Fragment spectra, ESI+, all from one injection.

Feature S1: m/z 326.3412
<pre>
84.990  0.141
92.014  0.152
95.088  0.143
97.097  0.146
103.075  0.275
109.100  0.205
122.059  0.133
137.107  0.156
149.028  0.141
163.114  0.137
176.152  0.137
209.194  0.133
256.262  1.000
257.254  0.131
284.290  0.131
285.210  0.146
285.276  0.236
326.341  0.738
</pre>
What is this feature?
Ion formula probably C21H44NO+. Much of the strong signal is not assigned to this ion. Retention time: 9.3 min.

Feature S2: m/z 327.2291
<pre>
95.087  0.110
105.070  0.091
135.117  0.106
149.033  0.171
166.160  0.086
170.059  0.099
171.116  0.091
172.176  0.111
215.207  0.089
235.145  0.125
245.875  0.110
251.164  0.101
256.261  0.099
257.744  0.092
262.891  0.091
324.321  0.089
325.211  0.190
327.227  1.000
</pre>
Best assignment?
Ion formula probably C20H32NaO2+. Another ion of the same compound would help confirm this. Retention time: 9.5 min.

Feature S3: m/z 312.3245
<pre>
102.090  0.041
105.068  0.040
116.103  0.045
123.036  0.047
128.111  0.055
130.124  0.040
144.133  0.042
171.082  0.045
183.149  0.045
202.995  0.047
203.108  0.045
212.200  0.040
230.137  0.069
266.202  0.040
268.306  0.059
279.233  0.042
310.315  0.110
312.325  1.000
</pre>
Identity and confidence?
Ion formula probably C20H42NO+. A better scan would help confirm this. Retention time: 9.6 min.

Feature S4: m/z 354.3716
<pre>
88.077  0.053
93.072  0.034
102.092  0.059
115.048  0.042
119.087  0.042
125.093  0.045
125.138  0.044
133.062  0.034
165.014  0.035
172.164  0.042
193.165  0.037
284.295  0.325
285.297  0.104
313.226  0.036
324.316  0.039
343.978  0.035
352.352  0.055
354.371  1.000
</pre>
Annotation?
Likely formula C23H47NO ([M+H]+, ion C23H48NO+). Retention time: 9.8 min.

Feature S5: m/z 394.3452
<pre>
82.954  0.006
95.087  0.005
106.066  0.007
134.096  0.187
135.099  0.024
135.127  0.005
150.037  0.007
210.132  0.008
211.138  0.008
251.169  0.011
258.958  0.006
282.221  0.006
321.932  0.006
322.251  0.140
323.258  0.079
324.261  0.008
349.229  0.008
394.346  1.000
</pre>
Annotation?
[M+H]+ of C28H43N; best candidate, uncertain: DODPA, CC(C)(C)CC(C)(C)c1ccc(Nc2ccc(C(C)(C)CC(C)(C)C)cc2)cc1. Likely class: Benzene and substituted derivatives. Retention time: 10.1 min.
Annotated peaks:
134.096 C9H12N+
322.251 C23H32N+ (C5H12 lost)
394.346 precursor
Candidates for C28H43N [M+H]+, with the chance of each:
DODPA, CC(C)(C)CC(C)(C)c1ccc(Nc2ccc(C(C)(C)CC(C)(C)C)cc2)cc1: 0.69
CCCCCC(C)(C)c1ccc(Nc2ccc(C(C)(C)CCCCC)cc2)cc1: 0.12
CCC(C)(C)C(C)(C)c1ccc(Nc2ccc(C(C)(C)C(C)(C)CC)cc2)cc1: 0.04
not listed: 0.15

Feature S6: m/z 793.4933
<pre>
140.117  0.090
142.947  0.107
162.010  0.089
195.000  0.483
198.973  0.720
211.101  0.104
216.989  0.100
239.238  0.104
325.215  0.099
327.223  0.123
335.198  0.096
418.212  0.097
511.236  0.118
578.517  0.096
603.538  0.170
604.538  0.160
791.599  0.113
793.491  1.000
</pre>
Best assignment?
Ion formula probably C42H75NaO10P+. A better scan would help confirm this. Retention time: 10.4 min.

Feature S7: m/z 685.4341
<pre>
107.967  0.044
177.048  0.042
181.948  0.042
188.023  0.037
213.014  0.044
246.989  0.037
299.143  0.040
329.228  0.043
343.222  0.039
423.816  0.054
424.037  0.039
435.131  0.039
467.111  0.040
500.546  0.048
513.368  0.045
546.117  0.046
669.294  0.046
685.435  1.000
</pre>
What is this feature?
Ion formula probably C42H63NaO4P+. Another ion of the same compound would help confirm this. Retention time: 11.5 min.

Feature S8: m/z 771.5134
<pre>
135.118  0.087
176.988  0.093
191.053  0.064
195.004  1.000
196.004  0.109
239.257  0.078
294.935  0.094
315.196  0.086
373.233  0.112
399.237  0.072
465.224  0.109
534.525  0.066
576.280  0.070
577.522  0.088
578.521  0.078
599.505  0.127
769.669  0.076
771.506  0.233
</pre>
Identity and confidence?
Ion formula probably C40H77NaO10P+. Retention time: 11.9 min.
Annotated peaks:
135.118 C10H15+
191.053 C5H12NaO6+
771.506 precursor

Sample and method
Source given for the study: environmental samples
Instrument: maXis
Preparation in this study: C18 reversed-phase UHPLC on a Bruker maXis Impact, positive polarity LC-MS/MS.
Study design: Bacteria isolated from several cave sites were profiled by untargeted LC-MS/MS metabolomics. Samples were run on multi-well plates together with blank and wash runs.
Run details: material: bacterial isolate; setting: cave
Title: Cave Bacteria Metabolic Profiling
Repository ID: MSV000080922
